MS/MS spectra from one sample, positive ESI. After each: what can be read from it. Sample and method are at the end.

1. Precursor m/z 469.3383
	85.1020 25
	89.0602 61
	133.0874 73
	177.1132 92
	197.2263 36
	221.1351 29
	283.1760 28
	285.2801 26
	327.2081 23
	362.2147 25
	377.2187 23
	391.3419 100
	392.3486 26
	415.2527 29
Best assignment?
By mass alone: 89.0602 C4H9O2+, 85.1020 C6H13+. Commonly read as 89.0602 (polyethylene glycol unit), though other structures fit. No formula scored well. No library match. Observed at 7.1 min.

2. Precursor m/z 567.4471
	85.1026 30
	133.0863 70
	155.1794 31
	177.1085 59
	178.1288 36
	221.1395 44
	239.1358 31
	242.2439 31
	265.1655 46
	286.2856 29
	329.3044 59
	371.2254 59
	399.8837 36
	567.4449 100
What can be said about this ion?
Ion formula probably C30H63O9+. Observed at 7.3 min.

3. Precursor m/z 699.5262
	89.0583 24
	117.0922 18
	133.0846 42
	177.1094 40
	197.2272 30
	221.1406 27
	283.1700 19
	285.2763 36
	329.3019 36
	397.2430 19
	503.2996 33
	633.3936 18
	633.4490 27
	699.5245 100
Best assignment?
Ion formula probably C36H75O12+. Observed at 7.3 min.
Assigned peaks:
  89.0583 C4H9O2+
  117.0922 C6H13O2+
  133.0846 C6H13O3+
  197.2272 C14H29+
  221.1406 C10H21O5+
  283.1700 C19H23O2+
  285.2763 C18H37O2+
  329.3019 C20H41O3+
  397.2430 C18H37O9+
  699.5245 precursor
Structure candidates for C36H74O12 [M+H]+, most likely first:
  0.37 CCCCCCCCCCCCCCOCCOCCOCCOCCOCCOCCOCCOCCOCCOCCOCCO
  0.63 something else

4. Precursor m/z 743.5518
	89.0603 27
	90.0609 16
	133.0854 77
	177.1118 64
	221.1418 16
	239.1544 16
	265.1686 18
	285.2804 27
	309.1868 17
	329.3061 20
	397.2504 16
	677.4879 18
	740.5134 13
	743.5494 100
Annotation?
C38H79O13+; most likely C38H78O13 as [M+H]+. No structure assigned. Observed at 7.2 min.
Assigned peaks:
  89.0603 C4H9O2+
  133.0854 C6H13O3+
  177.1118 C8H17O4+
  285.2804 C18H37O2+
  309.1868 C21H25O2+
  329.3061 C20H41O3+
  677.4879 C36H69O11+ (loss of C2H10O2)
  743.5494 precursor
Structure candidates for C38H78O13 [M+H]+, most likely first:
  0.20 CCCCCCCCCCCCCCOCCOCCOCCOCCOCCOCCOCCOCCOCCOCCOCCOCCO
  0.80 something else

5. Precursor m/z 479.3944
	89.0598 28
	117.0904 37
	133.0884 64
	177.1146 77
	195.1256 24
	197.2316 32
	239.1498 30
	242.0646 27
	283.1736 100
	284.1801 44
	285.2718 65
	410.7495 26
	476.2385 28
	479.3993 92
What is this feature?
Ion formula probably C26H55O7+. Some main peaks are unassigned, so the spectrum may be mixed. Observed at 7.4 min.

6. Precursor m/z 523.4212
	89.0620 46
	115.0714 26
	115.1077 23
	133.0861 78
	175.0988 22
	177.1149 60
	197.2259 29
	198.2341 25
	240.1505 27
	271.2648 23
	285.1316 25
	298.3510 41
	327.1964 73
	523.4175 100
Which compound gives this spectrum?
Ion formula probably C28H59O8+. Observed at 7.4 min.

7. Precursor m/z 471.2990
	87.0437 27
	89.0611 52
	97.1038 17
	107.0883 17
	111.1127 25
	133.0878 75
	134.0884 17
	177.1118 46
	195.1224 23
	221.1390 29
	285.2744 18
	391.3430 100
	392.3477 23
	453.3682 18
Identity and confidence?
Composition C22H47O8S+; not identified further. A better scan would help confirm this. Observed at 7.1 min.

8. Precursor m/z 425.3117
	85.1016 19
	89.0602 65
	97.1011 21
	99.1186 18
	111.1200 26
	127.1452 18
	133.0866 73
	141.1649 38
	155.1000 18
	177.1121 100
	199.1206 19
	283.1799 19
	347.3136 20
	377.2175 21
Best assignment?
C21H45O8+; most likely C21H44O8 as [M+H]+. No structure assigned. Observed at 7.2 min.
Assigned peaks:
  85.1016 C6H13+
  89.0602 C4H9O2+
  97.1011 C7H13+
  99.1186 C7H15+
  133.0866 C6H13O3+
  141.1649 C10H21+
  177.1121 C8H17O4+
  347.3136 C20H43O4+ (loss of CH2O4)
Structure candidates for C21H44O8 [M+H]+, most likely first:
  0.45 CCCCCCCOCCOCCOCCOCCOCCOCCOCCO
  0.11 CCCCOCCOCCOCCOCCOCC(O)COCCOCCCC
  0.04 CCCCCCCC(O)COCCOCCOCCOCCOCCOCCO
  0.40 something else

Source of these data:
Sample origin: Homo sapiens
Instrument: maXis
Study design: Healthy volunteers wore silver-threaded (X-Static) and non-silver T-shirts in alternating phases over about 11 weeks. Skin swabs from armpits, chest and back, plus shirt swabs, were profiled by LC-MS/MS to see how silver clothing changes skin chemistry and microbiome.
Sample metadata: clinical group: healthy; material: skin swab, armpit; method: reverse phase C18, positive ESI, Maxis Impact II; time: Week 8
Project: Lululemon clothes study
